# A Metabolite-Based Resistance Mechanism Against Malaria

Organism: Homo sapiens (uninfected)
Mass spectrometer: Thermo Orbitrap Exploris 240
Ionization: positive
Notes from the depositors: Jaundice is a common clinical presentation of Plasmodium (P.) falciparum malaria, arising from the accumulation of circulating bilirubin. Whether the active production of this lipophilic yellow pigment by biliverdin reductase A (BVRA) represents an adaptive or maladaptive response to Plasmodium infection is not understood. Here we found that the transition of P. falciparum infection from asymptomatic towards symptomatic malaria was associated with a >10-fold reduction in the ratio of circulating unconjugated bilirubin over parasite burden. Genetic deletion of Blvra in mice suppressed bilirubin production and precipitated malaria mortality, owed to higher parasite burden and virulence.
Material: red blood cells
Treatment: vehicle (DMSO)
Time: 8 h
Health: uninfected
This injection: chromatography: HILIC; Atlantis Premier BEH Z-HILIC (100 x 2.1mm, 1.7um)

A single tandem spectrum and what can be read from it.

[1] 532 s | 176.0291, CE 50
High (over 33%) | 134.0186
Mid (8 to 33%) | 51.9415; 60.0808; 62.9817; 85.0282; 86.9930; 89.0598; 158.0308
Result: Precursor loses C2H2O to 134.0186. The spectrum may be mixed.
